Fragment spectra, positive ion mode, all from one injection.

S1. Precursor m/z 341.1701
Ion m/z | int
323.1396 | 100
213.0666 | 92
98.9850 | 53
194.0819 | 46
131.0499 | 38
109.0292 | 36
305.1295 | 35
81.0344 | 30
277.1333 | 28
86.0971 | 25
Ion formula probably C16H25N2O6+. A better scan would help confirm this. Observed at 546 s.

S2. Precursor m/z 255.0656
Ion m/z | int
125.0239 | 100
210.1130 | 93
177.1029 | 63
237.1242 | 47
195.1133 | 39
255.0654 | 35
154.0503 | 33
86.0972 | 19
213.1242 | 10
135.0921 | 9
Probably not a sample metabolite as such: calcium adduct ion, CaC6H18N3O3Cl+. Confidence 0.54. Observed at 546 s.

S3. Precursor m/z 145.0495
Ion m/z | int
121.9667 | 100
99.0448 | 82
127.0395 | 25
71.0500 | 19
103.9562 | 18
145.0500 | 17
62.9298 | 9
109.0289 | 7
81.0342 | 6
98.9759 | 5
Main product ions: 127.0395 C6H7O3+, 109.0289 C6H5O2+, 99.0448 C5H7O2+, 71.0500 C4H7O+. Composition C6H9O4+; not identified further. Confidence 0.99. Observed at 546 s.

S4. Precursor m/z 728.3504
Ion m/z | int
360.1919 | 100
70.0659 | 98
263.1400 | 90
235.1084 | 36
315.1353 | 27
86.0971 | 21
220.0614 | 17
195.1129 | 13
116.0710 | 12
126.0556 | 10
Low-mass fragments fit 126.0556 C6H8NO2+, 116.0710 C5H10NO2+, 86.0971 C5H12N+, 70.0659 C4H8N+. Possible markers: 86.0971 (leucine or isoleucine immonium), 70.0659 (proline immonium). Observed at 547 s.

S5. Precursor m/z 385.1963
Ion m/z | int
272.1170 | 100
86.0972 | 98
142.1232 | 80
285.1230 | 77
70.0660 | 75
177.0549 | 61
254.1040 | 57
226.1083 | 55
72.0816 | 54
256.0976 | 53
Tentative formulas, best first: C18H29N2O7+, score 0.34. Low-mass fragments fit 142.1232 C8H16NO+, 86.0972 C5H12N+, 72.0816 C4H10N+, 70.0660 C4H8N+. Possible markers: 86.0972 (leucine or isoleucine immonium), 70.0660 (proline immonium). Observed at 546 s.

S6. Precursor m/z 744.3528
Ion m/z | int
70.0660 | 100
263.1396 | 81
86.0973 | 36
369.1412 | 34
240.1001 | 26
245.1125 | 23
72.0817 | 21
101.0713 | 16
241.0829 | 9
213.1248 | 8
Low-mass fragments fit 101.0713 C4H9N2O+, 86.0973 C5H12N+, 72.0817 C4H10N+, 70.0660 C4H8N+. Possible markers: 86.0973 (leucine or isoleucine immonium), 70.0660 (proline immonium). Observed at 546 s.

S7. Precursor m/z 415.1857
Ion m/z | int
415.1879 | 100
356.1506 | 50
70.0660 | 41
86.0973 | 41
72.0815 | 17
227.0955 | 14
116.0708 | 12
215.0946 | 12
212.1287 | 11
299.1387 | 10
Ion formula probably C22H27N2O6+. Confidence 0.54. Observed at 547 s.
Candidates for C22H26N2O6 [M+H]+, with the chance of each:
NC(=O)CC(c1ccc2c(c1)OCCO2)c1oc(CN2CCCCC2)cc(=O)c1O: 18%
none of these: 82%

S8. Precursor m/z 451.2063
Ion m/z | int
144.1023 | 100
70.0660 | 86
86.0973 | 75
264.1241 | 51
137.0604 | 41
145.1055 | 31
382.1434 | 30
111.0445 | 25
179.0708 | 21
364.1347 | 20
Low-mass fragments fit 144.1023 C7H14NO2+, 111.0445 C6H7O2+, 86.0973 C5H12N+, 70.0660 C4H8N+. Possible markers: 86.0973 (leucine or isoleucine immonium), 70.0660 (proline immonium). Observed at 547 s.

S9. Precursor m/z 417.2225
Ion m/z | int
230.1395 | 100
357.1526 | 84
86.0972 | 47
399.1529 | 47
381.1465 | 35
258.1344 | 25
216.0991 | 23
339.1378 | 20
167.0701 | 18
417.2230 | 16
Low-mass fragments fit 86.0972 C5H12N+. Possible markers: 86.0972 (leucine or isoleucine immonium). Observed at 547 s.

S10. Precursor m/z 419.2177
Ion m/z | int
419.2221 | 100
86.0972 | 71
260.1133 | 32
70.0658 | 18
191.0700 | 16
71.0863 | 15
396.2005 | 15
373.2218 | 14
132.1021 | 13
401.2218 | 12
Tentative formulas, best first: C22H31N2O6+, score 0.33. Low-mass fragments fit 132.1021 C6H14NO2+, 86.0972 C5H12N+, 71.0863 C5H11+, 70.0658 C4H8N+. Possible markers: 86.0972 (leucine or isoleucine immonium), 70.0658 (proline immonium). Observed at 547 s.

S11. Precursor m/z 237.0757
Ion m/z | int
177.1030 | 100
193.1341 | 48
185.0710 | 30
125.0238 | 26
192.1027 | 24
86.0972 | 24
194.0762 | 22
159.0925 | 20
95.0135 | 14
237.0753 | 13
Low-mass fragments fit 125.0238 C6H5O3+, 95.0135 C5H3O2+, 86.0972 C5H12N+. Possible markers: 86.0972 (leucine or isoleucine immonium). Observed at 547 s.

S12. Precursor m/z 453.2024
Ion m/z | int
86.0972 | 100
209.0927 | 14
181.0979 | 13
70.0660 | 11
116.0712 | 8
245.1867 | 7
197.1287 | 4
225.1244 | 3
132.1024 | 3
Ion formula probably C25H29N2O6+. This ion alone may not settle the call. Confidence 0.60. Observed at 546 s.

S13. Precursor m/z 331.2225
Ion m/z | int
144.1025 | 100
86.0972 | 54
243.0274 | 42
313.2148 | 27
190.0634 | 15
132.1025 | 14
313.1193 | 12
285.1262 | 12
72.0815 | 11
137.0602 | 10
Ion formula probably C16H31N2O5+. Class: Carboxylic acids and derivatives. Confidence 0.81. Observed at 547 s.
Candidates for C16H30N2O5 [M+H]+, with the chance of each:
CC(C)CC(NC(=O)C(NC(=O)OC(C)(C)C)C(C)C)C(=O)O: 7%
CCCCCC(CC(=O)NO)C(=O)NC(CC(C)C)C(=O)OC: 4%
none of these: 89%

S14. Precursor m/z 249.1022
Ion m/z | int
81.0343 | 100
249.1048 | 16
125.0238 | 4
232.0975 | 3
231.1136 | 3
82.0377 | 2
Ion formula probably C16H13N2O+. Confidence 0.66. Observed at 546 s.

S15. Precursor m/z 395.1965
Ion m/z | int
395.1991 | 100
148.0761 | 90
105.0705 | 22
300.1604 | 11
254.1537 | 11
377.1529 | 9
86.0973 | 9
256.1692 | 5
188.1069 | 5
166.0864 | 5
Low-mass fragments fit 105.0705 C8H9+, 86.0973 C5H12N+. Observed at 547 s.

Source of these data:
Source given for the study: cereal vinegar sediment (food)
MS platform: Q Exactive HF-X
Material: cereal vinegar sediment
Extract: 80% methanol
Method: positive mode, HSS T3, Q Exactive HF-X
Data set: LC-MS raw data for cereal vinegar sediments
